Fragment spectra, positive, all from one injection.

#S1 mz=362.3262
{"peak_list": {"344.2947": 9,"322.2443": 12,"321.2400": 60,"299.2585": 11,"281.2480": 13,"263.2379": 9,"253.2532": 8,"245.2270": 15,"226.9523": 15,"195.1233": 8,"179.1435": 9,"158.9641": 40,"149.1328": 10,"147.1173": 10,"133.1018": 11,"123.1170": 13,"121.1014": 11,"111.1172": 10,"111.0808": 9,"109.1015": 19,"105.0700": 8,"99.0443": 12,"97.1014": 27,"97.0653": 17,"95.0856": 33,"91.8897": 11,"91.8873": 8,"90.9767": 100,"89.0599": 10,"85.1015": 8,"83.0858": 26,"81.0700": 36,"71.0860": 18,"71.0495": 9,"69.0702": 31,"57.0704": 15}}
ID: Best ion formula, uncertain: C20H44NO4+. Another ion of the same compound would help confirm this. tR 6.2 min.
Peak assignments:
- 57.0704 C4H9+
- 69.0702 C5H9+
- 71.0495 C4H7O+
- 71.0860 C5H11+
- 81.0700 C6H9+
- 83.0858 C6H11+
- 85.1015 C6H13+
- 95.0856 C7H11+
- 97.0653 C6H9O+
- 97.1014 C7H13+
- 99.0443 C5H7O2+
- 105.0700 C8H9+
- 109.1015 C8H13+
- 111.0808 C7H11O+
- 111.1172 C8H15+
- 121.1014 C9H13+
- 123.1170 C9H15+
- 133.1018 C10H13+
- 147.1173 C11H15+
- 149.1328 C11H17+
- 179.1435 C12H19O+
- 245.2270 C18H29+
- 253.2532 C17H33O+
- 263.2379 C18H31O+ loss of C2H13NO3
- 281.2480 C18H33O2+ loss of C2H11NO2
- 299.2585 C18H35O3+ loss of C2H9NO

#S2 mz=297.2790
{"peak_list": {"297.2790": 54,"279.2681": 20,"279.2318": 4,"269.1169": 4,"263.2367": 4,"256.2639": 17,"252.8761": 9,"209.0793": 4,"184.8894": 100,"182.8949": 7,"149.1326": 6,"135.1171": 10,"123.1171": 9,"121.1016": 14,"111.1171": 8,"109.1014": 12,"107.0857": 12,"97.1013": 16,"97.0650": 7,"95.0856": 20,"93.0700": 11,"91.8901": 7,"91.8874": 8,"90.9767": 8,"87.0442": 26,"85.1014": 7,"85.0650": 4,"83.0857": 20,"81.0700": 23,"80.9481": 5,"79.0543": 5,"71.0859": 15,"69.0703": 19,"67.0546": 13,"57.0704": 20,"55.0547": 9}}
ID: C19H37O2+; most likely C19H36O2 as [M+H]+. No structure assigned. tR 6.5 min.
Peak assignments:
- 55.0547 C4H7+
- 57.0704 C4H9+
- 67.0546 C5H7+
- 69.0703 C5H9+
- 71.0859 C5H11+
- 79.0543 C6H7+
- 81.0700 C6H9+
- 83.0857 C6H11+
- 85.0650 C5H9O+
- 85.1014 C6H13+
- 87.0442 C4H7O2+
- 93.0700 C7H9+
- 95.0856 C7H11+
- 97.0650 C6H9O+
- 97.1013 C7H13+
- 107.0857 C8H11+
- 109.1014 C8H13+
- 111.1171 C8H15+
- 121.1016 C9H13+
- 123.1171 C9H15+
- 135.1171 C10H15+
- 149.1326 C11H17+
- 263.2367 C18H31O+ loss of CH6O
- 279.2681 C19H35O+ loss of H2O
- 297.2790 C19H37O2+ precursor

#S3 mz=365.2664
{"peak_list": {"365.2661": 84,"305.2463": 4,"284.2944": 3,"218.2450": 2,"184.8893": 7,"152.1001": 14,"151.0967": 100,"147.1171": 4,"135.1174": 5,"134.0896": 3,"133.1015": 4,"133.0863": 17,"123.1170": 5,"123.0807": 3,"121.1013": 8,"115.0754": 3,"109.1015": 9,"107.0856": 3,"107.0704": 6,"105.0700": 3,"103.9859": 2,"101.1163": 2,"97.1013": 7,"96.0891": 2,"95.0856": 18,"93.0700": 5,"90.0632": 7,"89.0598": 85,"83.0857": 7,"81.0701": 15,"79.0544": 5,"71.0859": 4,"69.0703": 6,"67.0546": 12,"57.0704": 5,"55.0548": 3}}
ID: Best ion formula, uncertain: C20H38NaO4+. Another ion of the same compound would help confirm this. tR 6.6 min.
Peak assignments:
- 57.0704 C4H9+
- 67.0546 C5H7+
- 69.0703 C5H9+
- 79.0544 C6H7+
- 81.0701 C6H9+
- 83.0857 C6H11+
- 93.0700 C7H9+
- 95.0856 C7H11+
- 97.1013 C7H13+
- 107.0704 C4H11O3+
- 109.1015 C8H13+
- 121.1013 C9H13+
- 123.1170 C9H15+
- 133.1015 C10H13+
- 135.1174 C10H15+
- 151.0967 C6H15O4+
- 305.2463 C18H34NaO2+ loss of C2H4O2
- 365.2661 C20H38NaO4+ precursor

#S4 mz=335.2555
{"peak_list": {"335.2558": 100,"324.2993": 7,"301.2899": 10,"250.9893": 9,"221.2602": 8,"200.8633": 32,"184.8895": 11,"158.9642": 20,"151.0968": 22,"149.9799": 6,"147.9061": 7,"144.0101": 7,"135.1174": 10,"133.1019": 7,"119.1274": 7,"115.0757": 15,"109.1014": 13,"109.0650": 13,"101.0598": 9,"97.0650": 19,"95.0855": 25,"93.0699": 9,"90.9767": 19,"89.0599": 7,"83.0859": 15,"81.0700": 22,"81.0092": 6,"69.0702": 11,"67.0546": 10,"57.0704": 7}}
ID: C19H36NaO3+; most likely C19H36O3 as [M+Na]+. No structure assigned. Another ion of the same compound would help confirm this. tR 6.9 min.
Peak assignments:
- 57.0704 C4H9+
- 67.0546 C5H7+
- 69.0702 C5H9+
- 81.0700 C6H9+
- 83.0859 C6H11+
- 93.0699 C7H9+
- 95.0855 C7H11+
- 97.0650 C6H9O+
- 101.0598 C5H9O2+
- 109.0650 C7H9O+
- 109.1014 C8H13+
- 115.0757 C6H11O2+
- 133.1019 C10H13+
- 135.1174 C10H15+
- 335.2558 C19H36NaO3+ precursor

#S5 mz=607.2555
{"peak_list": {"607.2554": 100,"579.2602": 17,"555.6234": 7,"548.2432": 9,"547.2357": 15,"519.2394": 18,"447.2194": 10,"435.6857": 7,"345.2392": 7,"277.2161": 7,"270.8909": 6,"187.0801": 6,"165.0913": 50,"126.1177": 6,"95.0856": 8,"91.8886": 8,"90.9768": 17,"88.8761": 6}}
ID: Best ion formula, uncertain: C35H35N4O6+. The call may need more than this one scan. tR 6.3 min.
Peak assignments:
- 95.0856 C7H11+
- 165.0913 C10H13O2+
- 447.2194 C29H27N4O+
- 519.2394 C32H31N4O3+ loss of C3H4O3
- 547.2357 C33H31N4O4+ loss of C2H4O2
- 579.2602 C34H35N4O5+ loss of CO
- 607.2554 C35H35N4O6+ precursor

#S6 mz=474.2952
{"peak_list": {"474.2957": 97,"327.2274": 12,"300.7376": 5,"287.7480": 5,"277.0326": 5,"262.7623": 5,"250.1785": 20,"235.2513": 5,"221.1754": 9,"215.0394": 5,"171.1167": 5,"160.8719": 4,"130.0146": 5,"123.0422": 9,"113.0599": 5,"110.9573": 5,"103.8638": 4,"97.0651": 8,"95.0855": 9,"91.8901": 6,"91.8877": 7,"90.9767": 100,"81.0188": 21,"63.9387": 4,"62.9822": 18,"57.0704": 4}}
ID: Low-mass fragments fit 97.0651 C6H9O+, 95.0855 C7H11+. No formula scored well. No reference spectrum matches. tR 7.0 min.

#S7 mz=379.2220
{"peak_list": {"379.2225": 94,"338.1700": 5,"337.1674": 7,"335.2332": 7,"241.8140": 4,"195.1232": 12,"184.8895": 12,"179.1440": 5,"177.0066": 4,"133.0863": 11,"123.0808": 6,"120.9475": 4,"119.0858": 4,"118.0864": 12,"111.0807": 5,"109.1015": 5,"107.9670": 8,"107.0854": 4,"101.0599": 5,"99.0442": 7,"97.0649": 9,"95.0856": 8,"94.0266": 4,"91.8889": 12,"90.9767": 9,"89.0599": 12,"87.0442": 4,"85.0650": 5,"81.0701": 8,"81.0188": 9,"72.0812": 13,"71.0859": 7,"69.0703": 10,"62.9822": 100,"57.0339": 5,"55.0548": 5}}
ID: Low-mass fragments fit 133.0863 C6H13O3+, 123.0808 C8H11O+, 118.0864 C5H12NO2+, 99.0442 C5H7O2+, 97.0649 C6H9O+, 95.0856 C7H11+, 89.0599 C4H9O2+, 81.0701 C6H9+, 72.0812 C4H10N+, 71.0859 C5H11+, 69.0703 C5H9+, 57.0339 C3H5O+. No formula scored well. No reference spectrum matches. tR 6.7 min.

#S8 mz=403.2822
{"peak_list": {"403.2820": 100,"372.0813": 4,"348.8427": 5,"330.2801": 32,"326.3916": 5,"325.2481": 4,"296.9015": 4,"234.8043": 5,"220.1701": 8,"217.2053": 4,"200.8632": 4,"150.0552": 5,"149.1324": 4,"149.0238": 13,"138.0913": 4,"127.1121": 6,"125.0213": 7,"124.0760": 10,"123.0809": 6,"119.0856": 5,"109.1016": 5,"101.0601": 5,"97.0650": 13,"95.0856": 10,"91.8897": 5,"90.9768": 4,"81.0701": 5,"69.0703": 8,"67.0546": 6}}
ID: Best ion formula, uncertain: C23H40NaO4+. A better scan would help confirm this. tR 6.7 min.

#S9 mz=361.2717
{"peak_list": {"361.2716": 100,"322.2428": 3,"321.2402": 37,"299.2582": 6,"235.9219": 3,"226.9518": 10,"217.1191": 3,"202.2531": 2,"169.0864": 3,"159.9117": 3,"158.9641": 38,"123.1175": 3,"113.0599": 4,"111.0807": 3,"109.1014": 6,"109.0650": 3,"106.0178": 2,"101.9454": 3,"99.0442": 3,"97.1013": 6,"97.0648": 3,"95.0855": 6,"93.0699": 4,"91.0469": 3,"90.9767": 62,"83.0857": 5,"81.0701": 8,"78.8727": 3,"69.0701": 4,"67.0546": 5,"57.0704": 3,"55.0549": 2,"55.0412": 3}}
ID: The ion is C21H38NaO3+. Another ion of the same compound would help confirm this. tR 6.2 min.

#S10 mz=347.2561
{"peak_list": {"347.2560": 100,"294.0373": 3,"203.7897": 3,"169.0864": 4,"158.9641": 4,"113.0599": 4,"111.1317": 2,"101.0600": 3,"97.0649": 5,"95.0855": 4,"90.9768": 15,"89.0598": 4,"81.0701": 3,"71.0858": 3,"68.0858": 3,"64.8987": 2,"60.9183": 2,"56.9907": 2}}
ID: Best ion formula, uncertain: C20H36NaO3+. Another ion of the same compound would help confirm this. tR 6.9 min.

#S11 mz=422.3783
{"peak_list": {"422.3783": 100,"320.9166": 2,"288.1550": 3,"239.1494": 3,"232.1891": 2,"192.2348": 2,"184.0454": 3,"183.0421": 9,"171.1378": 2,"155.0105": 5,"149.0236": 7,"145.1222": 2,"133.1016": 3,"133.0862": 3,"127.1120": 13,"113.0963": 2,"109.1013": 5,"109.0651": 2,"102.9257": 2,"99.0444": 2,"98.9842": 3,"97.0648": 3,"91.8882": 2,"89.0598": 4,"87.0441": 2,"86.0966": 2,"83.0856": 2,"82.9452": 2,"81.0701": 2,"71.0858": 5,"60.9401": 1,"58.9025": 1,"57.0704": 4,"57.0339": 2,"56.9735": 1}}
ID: Low-mass fragments fit 171.1378 C10H19O2+, 145.1222 C8H17O2+, 133.1016 C10H13+, 133.0862 C6H13O3+, 127.1120 C8H15O+, 113.0963 C7H13O+, 109.1013 C8H13+, 109.0651 C7H9O+, 99.0444 C5H7O2+, 97.0648 C6H9O+, 89.0598 C4H9O2+, 87.0441 C4H7O2+, 86.0966 C5H12N+, 83.0856 C6H11+, 81.0701 C6H9+, 71.0858 C5H11+, 57.0704 C4H9+, 57.0339 C3H5O+. No formula scored well. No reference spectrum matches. tR 6.7 min.

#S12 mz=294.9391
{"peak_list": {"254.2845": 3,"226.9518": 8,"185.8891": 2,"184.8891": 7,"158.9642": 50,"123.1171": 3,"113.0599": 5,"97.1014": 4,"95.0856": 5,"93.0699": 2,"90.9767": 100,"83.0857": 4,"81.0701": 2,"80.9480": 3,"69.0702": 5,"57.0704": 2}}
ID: Likely inorganic or metal-containing ion. tR 6.4 min.

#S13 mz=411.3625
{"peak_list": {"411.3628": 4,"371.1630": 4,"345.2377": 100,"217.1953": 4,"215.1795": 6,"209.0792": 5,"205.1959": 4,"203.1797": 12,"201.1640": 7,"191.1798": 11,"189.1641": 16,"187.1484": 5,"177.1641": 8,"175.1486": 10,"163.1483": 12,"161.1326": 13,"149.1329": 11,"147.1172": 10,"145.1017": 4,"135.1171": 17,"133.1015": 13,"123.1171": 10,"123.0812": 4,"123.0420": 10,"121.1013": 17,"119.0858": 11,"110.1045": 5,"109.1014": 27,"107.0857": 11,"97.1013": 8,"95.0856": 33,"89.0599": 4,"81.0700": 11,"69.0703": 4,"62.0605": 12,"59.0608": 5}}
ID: Best ion formula, uncertain: C29H47O+. tR 6.8 min.
Peak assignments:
- 69.0703 C5H9+
- 81.0700 C6H9+
- 95.0856 C7H11+
- 97.1013 C7H13+
- 107.0857 C8H11+
- 109.1014 C8H13+
- 119.0858 C9H11+
- 121.1013 C9H13+
- 123.0812 C8H11O+
- 123.1171 C9H15+
- 133.1015 C10H13+
- 135.1171 C10H15+
- 145.1017 C11H13+
- 147.1172 C11H15+
- 149.1329 C11H17+
- 161.1326 C12H17+
- 163.1483 C12H19+
- 175.1486 C13H19+
- 177.1641 C13H21+
- 187.1484 C14H19+
- 189.1641 C14H21+
- 191.1798 C14H23+
- 201.1640 C15H21+
- 203.1797 C15H23+
- 205.1959 C15H25+
- 215.1795 C16H23+
- 217.1953 C16H25+
- 411.3628 C29H47O+ precursor

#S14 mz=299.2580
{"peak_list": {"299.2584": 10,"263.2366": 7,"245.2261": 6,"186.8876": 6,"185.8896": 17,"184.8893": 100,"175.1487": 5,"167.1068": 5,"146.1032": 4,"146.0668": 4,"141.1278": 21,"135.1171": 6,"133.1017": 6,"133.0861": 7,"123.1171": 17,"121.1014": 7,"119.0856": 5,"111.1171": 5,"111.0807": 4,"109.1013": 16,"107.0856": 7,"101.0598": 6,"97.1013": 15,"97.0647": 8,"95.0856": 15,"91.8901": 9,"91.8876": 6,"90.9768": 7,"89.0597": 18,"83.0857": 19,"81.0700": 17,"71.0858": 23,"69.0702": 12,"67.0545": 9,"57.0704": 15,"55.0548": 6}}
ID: The ion is C18H35O3+. tR 7.1 min.
Peak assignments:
- 55.0548 C4H7+
- 57.0704 C4H9+
- 67.0545 C5H7+
- 69.0702 C5H9+
- 71.0858 C5H11+
- 81.0700 C6H9+
- 83.0857 C6H11+
- 95.0856 C7H11+
- 97.0647 C6H9O+
- 97.1013 C7H13+
- 101.0598 C5H9O2+
- 107.0856 C8H11+
- 109.1013 C8H13+
- 111.0807 C7H11O+
- 111.1171 C8H15+
- 119.0856 C9H11+
- 121.1014 C9H13+
- 123.1171 C9H15+
- 133.1017 C10H13+
- 135.1171 C10H15+
- 141.1278 C9H17O+
- 245.2261 C18H29+ loss of 3 H2O
- 263.2366 C18H31O+ loss of 2 H2O
- 299.2584 C18H35O3+ precursor

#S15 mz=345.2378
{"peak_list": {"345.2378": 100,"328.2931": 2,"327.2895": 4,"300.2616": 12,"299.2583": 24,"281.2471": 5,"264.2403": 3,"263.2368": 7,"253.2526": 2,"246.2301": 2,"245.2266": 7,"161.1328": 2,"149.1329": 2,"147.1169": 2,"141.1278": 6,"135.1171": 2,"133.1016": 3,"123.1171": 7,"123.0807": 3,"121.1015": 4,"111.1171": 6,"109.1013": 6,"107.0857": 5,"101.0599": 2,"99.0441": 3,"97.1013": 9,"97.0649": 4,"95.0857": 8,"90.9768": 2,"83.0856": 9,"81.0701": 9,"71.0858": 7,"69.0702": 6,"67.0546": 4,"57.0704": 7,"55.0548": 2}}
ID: Low-mass fragments fit 161.1328 C12H17+, 149.1329 C11H17+, 147.1169 C11H15+, 141.1278 C9H17O+, 135.1171 C10H15+, 133.1016 C10H13+, 123.1171 C9H15+, 123.0807 C8H11O+, 121.1015 C9H13+, 111.1171 C8H15+, 109.1013 C8H13+, 107.0857 C8H11+, 101.0599 C5H9O2+, 99.0441 C5H7O2+, 97.1013 C7H13+, 97.0649 C6H9O+, 95.0857 C7H11+, 83.0856 C6H11+, 81.0701 C6H9+, 71.0858 C5H11+, 69.0702 C5H9+, 67.0546 C5H7+, 57.0704 C4H9+, 55.0548 C4H7+. No formula scored well. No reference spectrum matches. tR 7.2 min.

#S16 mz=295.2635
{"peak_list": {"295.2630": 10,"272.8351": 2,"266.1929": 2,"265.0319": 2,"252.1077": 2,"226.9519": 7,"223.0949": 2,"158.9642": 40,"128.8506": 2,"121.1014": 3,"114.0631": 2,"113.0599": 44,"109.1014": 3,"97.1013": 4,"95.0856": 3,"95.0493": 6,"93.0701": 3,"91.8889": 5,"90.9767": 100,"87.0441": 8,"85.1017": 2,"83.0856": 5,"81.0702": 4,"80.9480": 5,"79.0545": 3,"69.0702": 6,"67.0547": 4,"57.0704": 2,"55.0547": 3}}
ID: Best ion formula, uncertain: C19H35O2+. Some main peaks are unassigned, so the spectrum may be mixed. tR 6.3 min.

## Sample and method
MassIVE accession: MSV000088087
